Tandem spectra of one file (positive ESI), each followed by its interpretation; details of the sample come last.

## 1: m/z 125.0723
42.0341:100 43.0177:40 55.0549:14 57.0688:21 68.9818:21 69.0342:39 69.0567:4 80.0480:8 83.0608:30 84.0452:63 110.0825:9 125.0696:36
Mass differences fit C2H2O to 83.0608. Small ions: 83.0608 C4H7N2+, 69.0342 C4H5O+, 55.0549 C4H7+, 43.0177 C2H3O+, 42.0341 C2H4N+. Formula: undetermined. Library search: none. Eluted at 3279 s.

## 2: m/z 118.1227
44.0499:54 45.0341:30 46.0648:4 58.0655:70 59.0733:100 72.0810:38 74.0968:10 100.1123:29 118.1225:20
[M+H]+ of C6H15NO, probably N,N-Diethylethanolamine, CCN(CC)CCO. Confidence 0.80. Eluted at 3242 s.
Peak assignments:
44.0499 C2H6N+
45.0341 C2H5O+
58.0655 C3H8N+
72.0810 C4H10N+
74.0968 C4H12N+
100.1123 C6H14N+
118.1225 C6H16NO+ precursor
Ranked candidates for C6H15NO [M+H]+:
0.80 N,N-Diethylethanolamine, CCN(CC)CCO
0.20 not listed

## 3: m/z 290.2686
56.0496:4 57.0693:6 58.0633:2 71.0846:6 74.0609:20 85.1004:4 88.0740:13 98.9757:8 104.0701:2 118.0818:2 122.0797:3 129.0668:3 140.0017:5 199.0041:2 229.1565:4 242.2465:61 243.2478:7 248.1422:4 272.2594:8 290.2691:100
[M+H]+ of C16H35NO3; a weak lead is N,N-bis(2-hydroxyethyl)dodecan-1-amine oxide, CCCCCCCCCCCC[N+]([O-])(CCO)CCO or something close to it. Likely class: Organonitrogen compounds. Confidence 0.51. Eluted at 3278 s.
Peak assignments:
56.0496 C3H6N+
57.0693 C4H9+
71.0846 C5H11+
74.0609 C3H8NO+
85.1004 C6H13+
242.2465 C15H32NO+
272.2594 C16H34NO2+
290.2691 C16H36NO3+ precursor
Ranked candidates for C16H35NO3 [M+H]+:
0.30 N,N-bis(2-hydroxyethyl)dodecan-1-amine oxide, CCCCCCCCCCCC[N+]([O-])(CCO)CCO
0.70 not listed

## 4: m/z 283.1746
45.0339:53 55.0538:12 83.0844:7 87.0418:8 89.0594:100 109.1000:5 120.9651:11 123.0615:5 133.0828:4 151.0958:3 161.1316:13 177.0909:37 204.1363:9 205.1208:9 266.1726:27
Tentatively Hexaethylene glycol, OCCOCCOCCOCCOCCOCCO (C12H26O7, [M+H]+). Likely class: Organooxygen compounds. Confidence 0.65. Eluted at 3266 s.
Peak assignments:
45.0339 C2H5O+
55.0538 C4H7+
83.0844 C6H11+
89.0594 C4H9O2+
109.1000 C8H13+
Ranked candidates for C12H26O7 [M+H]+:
0.65 Hexaethylene glycol, OCCOCCOCCOCCOCCOCCO
0.35 not listed

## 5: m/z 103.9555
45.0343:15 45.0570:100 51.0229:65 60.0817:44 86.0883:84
Formula: undetermined. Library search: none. Eluted at 3282 s.

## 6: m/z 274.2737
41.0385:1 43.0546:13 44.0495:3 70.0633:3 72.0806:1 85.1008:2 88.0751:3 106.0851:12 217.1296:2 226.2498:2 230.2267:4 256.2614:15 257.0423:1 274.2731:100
[M+H]+ of C16H35NO2; a weak lead is Lauryldiethanolamine, CCCCCCCCCCCCN(CCO)CCO or something close to it. Confidence 0.66. Eluted at 3267 s.
Peak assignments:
41.0385 C3H5+
43.0546 C3H7+
44.0495 C2H6N+
72.0806 C4H10N+
85.1008 C6H13+
88.0751 C4H10NO+
106.0851 C4H12NO2+
256.2614 C16H34NO+
274.2731 C16H36NO2+ precursor
Ranked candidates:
0.66 Lauryldiethanolamine, CCCCCCCCCCCCN(CCO)CCO as [M+H]+
0.20 Palmitic acid, CCCCCCCCCCCCCCCC(=O)O as [M+NH4]+
0.14 not listed

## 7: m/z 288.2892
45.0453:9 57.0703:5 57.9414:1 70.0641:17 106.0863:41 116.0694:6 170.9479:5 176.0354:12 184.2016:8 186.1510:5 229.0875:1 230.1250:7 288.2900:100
Ion C17H38NO2+, likely [M+H]+ of C17H37NO2; structure open. Confidence 0.80. Eluted at 3259 s.
Peak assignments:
57.0703 C4H9+
70.0641 C4H8N+
106.0863 C4H12NO2+
288.2900 C17H38NO2+ precursor
Ranked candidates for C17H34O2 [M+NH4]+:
0.18 Methyl hexadecanoate, CCCCCCCCCCCCCCCC(=O)OC
0.14 FA 17:0, CCCCCCCCCCCCCCCCC(=O)O
0.10 Isopropyl myristate, CCCCCCCCCCCCCC(=O)OC(C)C
0.05 Ethyl pentadecanoate, CCCCCCCCCCCCCCC(=O)OCC
0.53 not listed

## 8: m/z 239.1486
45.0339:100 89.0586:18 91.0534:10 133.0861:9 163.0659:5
Likely pentaethylene glycol, OCCOCCOCCOCCOCCO or a close isomer (C10H22O6, [M+H]+). Confidence 0.79. Eluted at 3282 s.
Peak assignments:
45.0339 C2H5O+
89.0586 C4H9O2+
91.0534 C7H7+
133.0861 C6H13O3+
Ranked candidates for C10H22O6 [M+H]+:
0.38 pentaethylene glycol, OCCOCCOCCOCCOCCO
0.62 not listed

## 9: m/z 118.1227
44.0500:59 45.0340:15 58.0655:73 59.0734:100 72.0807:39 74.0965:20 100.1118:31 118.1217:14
[M+H]+ of C6H15NO, probably N,N-Diethylethanolamine, CCN(CC)CCO. Confidence 0.80. Eluted at 3275 s.
Peak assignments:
44.0500 C2H6N+
45.0340 C2H5O+
58.0655 C3H8N+
72.0807 C4H10N+
74.0965 C4H12N+
100.1118 C6H14N+
118.1217 C6H16NO+ precursor
Ranked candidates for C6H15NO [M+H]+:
0.80 N,N-Diethylethanolamine, CCN(CC)CCO
0.20 not listed

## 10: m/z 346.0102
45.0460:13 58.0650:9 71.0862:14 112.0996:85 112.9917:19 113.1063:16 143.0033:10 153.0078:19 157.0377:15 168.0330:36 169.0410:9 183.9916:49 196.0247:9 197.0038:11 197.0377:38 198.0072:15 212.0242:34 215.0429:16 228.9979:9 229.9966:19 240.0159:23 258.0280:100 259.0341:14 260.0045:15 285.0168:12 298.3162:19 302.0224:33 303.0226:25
Small ions: 113.1063 C6H13N2+, 71.0862 C5H11+, 58.0650 C3H8N+. Formula: undetermined. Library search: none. Eluted at 3262 s.

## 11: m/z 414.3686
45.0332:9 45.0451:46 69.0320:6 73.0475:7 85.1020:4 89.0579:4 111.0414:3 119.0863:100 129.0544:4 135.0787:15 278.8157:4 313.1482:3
Small ions: 119.0863 C9H11+, 45.0332 C2H5O+. Candidate ion formulas, none certain: C23H48N3O3+ 0.44. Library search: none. Eluted at 3268 s.

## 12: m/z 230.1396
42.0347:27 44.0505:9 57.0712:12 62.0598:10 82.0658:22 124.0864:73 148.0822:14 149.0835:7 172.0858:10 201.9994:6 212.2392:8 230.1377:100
Small ions: 124.0864 C6H10N3+, 82.0658 C5H8N+, 62.0598 C2H8NO+, 42.0347 C2H4N+. Candidate ion formulas, none certain: C12H16N5+ 0.13. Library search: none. Eluted at 3257 s.

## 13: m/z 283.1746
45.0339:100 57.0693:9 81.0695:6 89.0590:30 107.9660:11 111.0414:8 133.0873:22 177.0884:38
Ion C12H27O7+, likely [M+H]+ of C12H26O7; structure open. This scan alone may not settle the call. Confidence 0.84. Eluted at 3234 s.
Peak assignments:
45.0339 C2H5O+
57.0693 C4H9+
81.0695 C6H9+
89.0590 C4H9O2+
Ranked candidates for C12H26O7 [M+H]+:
0.31 Hexaethylene glycol, OCCOCCOCCOCCOCCOCCO
0.69 not listed

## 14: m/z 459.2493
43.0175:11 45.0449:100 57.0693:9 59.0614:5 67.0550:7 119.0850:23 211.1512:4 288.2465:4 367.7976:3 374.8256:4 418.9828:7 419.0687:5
Small ions: 119.0850 C9H11+, 67.0550 C5H7+, 57.0693 C4H9+, 43.0175 C2H3O+. Formula: undetermined. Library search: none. Eluted at 3236 s.

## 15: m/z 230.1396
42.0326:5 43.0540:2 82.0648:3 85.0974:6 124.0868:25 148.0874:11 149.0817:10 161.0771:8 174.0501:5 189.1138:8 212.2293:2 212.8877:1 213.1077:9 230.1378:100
Small ions: 82.0648 C5H8N+, 43.0540 C3H7+. Formula: undetermined. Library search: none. Eluted at 3288 s.

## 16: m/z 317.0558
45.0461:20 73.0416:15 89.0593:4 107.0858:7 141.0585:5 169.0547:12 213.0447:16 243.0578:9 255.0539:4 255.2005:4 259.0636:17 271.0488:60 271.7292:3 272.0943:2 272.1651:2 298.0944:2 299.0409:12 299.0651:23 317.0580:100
Mass differences fit CH2O2 to 271.0488. Small ions: 107.0858 C8H11+, 89.0593 C4H9O2+. Formula: undetermined. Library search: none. Eluted at 3239 s.

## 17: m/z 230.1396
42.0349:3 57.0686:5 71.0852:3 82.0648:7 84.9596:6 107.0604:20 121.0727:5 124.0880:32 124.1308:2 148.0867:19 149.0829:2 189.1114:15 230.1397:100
The ion is C12H16N5+. This scan alone may not settle the call. Eluted at 3225 s.

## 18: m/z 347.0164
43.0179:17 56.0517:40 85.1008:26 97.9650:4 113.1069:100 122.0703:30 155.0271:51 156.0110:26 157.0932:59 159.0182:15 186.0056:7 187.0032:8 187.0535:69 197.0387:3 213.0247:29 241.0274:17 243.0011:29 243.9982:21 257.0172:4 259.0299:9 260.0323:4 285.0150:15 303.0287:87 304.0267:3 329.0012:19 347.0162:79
Small ions: 122.0703 C6H8N3+, 113.1069 C6H13N2+, 85.1008 C6H13+, 43.0179 C2H3O+. Formula: undetermined. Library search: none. Eluted at 3253 s.

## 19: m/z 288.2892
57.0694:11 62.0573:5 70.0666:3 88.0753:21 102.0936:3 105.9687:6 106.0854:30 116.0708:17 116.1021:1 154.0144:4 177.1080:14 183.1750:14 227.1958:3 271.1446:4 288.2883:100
The ion is C17H38NO2+. Eluted at 3284 s.

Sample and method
Organism: Homo sapiens
Mass spectrometer: 6545 Q-TOF LC/MS
Dose: 2 uL injection
Project: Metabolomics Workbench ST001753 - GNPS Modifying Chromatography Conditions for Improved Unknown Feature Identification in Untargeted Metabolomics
